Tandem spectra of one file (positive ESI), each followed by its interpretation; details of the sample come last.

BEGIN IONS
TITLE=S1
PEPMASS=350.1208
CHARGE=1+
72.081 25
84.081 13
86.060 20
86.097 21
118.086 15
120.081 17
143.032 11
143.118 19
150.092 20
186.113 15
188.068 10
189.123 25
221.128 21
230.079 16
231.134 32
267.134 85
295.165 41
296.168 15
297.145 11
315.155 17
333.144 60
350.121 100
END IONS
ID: Composition C15H21NNaO7+; not identified further. This scan alone may not settle the call. Observed at 33 s.

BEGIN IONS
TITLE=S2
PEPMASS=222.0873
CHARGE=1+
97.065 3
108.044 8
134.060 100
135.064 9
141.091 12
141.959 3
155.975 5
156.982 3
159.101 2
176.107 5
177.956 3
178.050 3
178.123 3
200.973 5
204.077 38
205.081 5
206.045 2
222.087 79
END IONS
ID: Tentative composition C10H12N3O3+. Observed at 43 s.
Annotated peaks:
- 108.044 C6H6NO+
- 134.060 C8H8NO+ (loss of C2H4N2O2)
- 204.077 C10H10N3O2+ (loss of H2O)
- 222.087 C10H12N3O3+ (precursor)

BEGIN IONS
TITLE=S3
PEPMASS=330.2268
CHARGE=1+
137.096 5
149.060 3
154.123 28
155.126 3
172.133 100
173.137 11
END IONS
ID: Tentative composition C17H32NO5+. Observed at 68 s.
Annotated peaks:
- 137.096 C9H13O+
- 154.123 C9H16NO+
- 172.133 C9H18NO2+

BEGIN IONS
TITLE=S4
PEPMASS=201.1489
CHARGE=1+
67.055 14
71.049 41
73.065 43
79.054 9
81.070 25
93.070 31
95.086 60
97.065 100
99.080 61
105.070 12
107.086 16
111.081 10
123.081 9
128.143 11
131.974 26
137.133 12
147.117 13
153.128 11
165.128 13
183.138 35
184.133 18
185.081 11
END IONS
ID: Likely formula C11H20O3 ([M+H]+, ion C11H21O3+). Observed at 134 s.
Annotated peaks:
- 67.055 C5H7+
- 71.049 C4H7O+
- 73.065 C4H9O+
- 79.054 C6H7+
- 81.070 C6H9+
- 93.070 C7H9+
- 95.086 C7H11+
- 97.065 C6H9O+
- 99.080 C6H11O+
- 105.070 C8H9+ (loss of C3H12O3)
- 107.086 C8H11+ (loss of C3H10O3)
- 111.081 C7H11O+ (loss of C4H10O2)
- 123.081 C8H11O+ (loss of C3H10O2)
- 137.133 C10H17+ (loss of CH2O2 + H2O)
- 147.117 C11H15+ (loss of 3 H2O)
- 153.128 C10H17O+ (loss of CH4O2)
- 165.128 C11H17O+ (loss of 2 H2O)
- 183.138 C11H19O2+ (loss of H2O)

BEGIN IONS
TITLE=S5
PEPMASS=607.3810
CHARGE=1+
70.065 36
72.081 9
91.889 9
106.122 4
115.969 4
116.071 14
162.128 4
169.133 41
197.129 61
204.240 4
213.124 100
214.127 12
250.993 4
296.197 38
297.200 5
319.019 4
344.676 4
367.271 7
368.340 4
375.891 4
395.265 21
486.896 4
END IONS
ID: [M+H]+ of C30H50N6O7; a weak lead is CC(C)C(NC(=O)C1CCCN1)C(=O)NC(C(=O)NC(C(=O)N1CCCC1C(=O)N1CCCC1C(=O)O)C(C)C)C(C)C or something close to it. Observed at 154 s.
Candidates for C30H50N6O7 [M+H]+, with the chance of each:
- CC(C)C(NC(=O)C1CCCN1)C(=O)NC(C(=O)NC(C(=O)N1CCCC1C(=O)N1CCCC1C(=O)O)C(C)C)C(C)C (61%)
- not listed (39%)
Annotated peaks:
- 70.065 C4H8N+
- 72.081 C4H10N+
- 116.071 C5H10NO2+
- 169.133 C9H17N2O+
- 197.129 C10H17N2O2+
- 213.124 C10H17N2O3+
- 296.197 C15H26N3O3+
- 367.271 C19H35N4O3+
- 368.340 C20H42N5O+
- 395.265 C20H35N4O4+

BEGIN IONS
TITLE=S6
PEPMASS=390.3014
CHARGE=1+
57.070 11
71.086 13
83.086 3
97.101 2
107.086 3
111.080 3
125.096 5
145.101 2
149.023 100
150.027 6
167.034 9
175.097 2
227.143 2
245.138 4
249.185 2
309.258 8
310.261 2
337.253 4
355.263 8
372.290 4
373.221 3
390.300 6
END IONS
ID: Tentative composition C24H40NO3+. Likely class: Benzene and substituted derivatives. Observed at 220 s.
Annotated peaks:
- 57.070 C4H9+
- 71.086 C5H11+
- 125.096 C8H13O+
- 149.023 C8H5O3+
- 309.258 C23H33+ (loss of CH7NO3)
- 355.263 C24H35O2+ (loss of H2O + NH3)
- 390.300 C24H40NO3+ (precursor)

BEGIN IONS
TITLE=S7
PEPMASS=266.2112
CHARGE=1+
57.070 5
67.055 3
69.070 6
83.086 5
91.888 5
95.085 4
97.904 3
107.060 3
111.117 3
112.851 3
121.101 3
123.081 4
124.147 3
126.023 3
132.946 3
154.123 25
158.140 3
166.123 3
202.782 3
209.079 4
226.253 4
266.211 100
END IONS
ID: Likely formula C16H27NO2 ([M+H]+, ion C16H28NO2+). Observed at 296 s.
Annotated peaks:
- 57.070 C4H9+
- 67.055 C5H7+
- 69.070 C5H9+
- 83.086 C6H11+
- 95.085 C7H11+
- 111.117 C8H15+
- 121.101 C9H13+
- 123.081 C8H11O+
- 154.123 C9H16NO+
- 166.123 C10H16NO+
- 266.211 C16H28NO2+ (precursor)
